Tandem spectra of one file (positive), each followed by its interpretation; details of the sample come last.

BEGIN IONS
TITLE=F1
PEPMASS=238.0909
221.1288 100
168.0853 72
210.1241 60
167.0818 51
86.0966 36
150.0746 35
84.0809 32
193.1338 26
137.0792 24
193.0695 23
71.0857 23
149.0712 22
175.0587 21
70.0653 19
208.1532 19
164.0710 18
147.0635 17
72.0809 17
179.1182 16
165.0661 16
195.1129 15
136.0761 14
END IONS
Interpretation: Tentative composition C11H13N2O4+. The selected precursor is its M+1 isotope peak. Energy setting: 30.

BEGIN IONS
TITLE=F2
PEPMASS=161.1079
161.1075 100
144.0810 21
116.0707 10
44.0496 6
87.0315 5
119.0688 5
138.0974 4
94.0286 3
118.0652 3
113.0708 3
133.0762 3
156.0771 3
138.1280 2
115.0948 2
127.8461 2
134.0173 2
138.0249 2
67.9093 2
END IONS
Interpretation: C10H13N2+; most likely C10H12N2 as [M+H]+. No structure assigned. Energy setting: 20.

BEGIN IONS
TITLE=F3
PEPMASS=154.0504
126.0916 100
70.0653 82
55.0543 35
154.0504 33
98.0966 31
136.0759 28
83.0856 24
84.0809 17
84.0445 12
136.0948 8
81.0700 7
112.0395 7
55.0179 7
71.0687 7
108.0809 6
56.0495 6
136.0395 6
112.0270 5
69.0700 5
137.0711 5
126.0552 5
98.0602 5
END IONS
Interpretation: Tentative composition C7H8NO3+. A better scan would help confirm this. Energy setting: 40.

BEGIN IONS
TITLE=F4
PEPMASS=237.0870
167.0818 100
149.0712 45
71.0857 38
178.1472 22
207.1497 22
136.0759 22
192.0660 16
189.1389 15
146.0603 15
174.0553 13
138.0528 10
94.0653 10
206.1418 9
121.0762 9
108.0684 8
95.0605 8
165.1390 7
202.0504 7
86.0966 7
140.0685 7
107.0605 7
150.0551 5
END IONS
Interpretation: Likely Formylkynurenine, NC(CC(=O)c1ccccc1NC=O)C(=O)O (C11H12N2O4, [M+H]+). A better scan would help confirm this. (p = 0.71). Energy setting: 30.
Candidates for C11H12N2O4 [M+H]+, with the chance of each: Formylkynurenine, NC(CC(=O)c1ccccc1NC=O)C(=O)O, p=71% | 4-(2-aminophenyl)-2-formamido-4-oxobutanoic acid, Nc1ccccc1C(=O)CC(NC=O)C(=O)O, p=11% | none of these, p=18%
Peak assignments: m/z 202.0504 C11H8NO3+ | m/z 192.0660 C10H10NO3+ | m/z 174.0553 C10H8NO2+ | m/z 167.0818 C8H11N2O2+ | m/z 150.0551 C8H8NO2+ from *C(=O)c1ccccc1NC=O | m/z 149.0712 C8H9N2O+ | m/z 146.0603 C9H8NO+ | m/z 136.0759 C8H10NO+ | m/z 121.0762 C7H9N2+ | m/z 107.0605 C6H7N2+ | m/z 95.0605 C5H7N2+ | m/z 94.0653 C6H8N+

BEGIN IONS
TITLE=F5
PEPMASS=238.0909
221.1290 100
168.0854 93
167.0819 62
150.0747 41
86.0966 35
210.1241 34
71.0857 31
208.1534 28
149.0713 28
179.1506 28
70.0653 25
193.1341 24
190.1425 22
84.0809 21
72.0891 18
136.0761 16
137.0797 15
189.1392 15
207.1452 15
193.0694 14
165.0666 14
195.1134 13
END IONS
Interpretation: Tentative composition C11H13N2O4+. The selected precursor is its M+1 isotope peak. Energy setting: 30.

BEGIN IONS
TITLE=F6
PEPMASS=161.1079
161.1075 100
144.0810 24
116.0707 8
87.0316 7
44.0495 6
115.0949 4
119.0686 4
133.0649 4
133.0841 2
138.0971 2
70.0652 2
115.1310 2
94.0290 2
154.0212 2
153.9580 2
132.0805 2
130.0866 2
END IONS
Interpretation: C10H13N2+; most likely C10H12N2 as [M+H]+. No structure assigned. (p = 0.83). Energy setting: 20.
Candidates for C10H12N2 [M+H]+, with the chance of each: Tryptamine, NCCc1c[nH]c2ccccc12, p=17% | Anatabine, C1=CCC(c2cccnc2)NC1, p=6% | 1-(5H-cyclopenta[c]pyridin-6-yl)ethanamine, CC(N)C1=Cc2cnccc2C1, p=3% | none of these, p=74%
Peak assignments: m/z 161.1075 C10H13N2+ (precursor) | m/z 144.0810 C10H10N+ | m/z 132.0805 C9H10N+ | m/z 70.0652 C4H8N+ | m/z 44.0495 C2H6N+

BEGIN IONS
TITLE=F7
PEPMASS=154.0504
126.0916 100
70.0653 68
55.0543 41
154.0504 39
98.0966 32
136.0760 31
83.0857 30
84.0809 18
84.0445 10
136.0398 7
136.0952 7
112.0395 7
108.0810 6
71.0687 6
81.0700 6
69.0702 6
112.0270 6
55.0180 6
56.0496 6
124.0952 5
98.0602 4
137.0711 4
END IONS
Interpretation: Tentative composition C7H8NO3+. A better scan would help confirm this. Energy setting: 40.

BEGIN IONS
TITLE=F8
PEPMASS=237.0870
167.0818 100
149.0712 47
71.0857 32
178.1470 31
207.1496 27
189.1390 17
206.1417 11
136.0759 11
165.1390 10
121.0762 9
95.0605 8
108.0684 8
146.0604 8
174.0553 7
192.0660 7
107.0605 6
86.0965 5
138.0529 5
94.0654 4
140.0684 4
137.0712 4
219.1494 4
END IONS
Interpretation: Likely Formylkynurenine, NC(CC(=O)c1ccccc1NC=O)C(=O)O (C11H12N2O4, [M+H]+). A better scan would help confirm this. (p = 0.71). Energy setting: 30.
Candidates for C11H12N2O4 [M+H]+, with the chance of each: Formylkynurenine, NC(CC(=O)c1ccccc1NC=O)C(=O)O, p=71% | 4-(2-aminophenyl)-2-formamido-4-oxobutanoic acid, Nc1ccccc1C(=O)CC(NC=O)C(=O)O, p=11% | none of these, p=18%
Peak assignments: m/z 192.0660 C10H10NO3+ | m/z 174.0553 C10H8NO2+ | m/z 167.0818 C8H11N2O2+ | m/z 149.0712 C8H9N2O+ | m/z 146.0604 C9H8NO+ | m/z 137.0712 C7H9N2O+ | m/z 136.0759 C8H10NO+ | m/z 121.0762 C7H9N2+ | m/z 107.0605 C6H7N2+ | m/z 95.0605 C5H7N2+ | m/z 94.0654 C6H8N+

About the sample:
Organism: Bacteroides uniformis
Acquired on: Thermo Orbitrap Exploris 480
Run details: medium: tryptic soy broth; strain: strain F1; material: culture supernatant; condition: MECFS; sample source: Human gut bacteria
Data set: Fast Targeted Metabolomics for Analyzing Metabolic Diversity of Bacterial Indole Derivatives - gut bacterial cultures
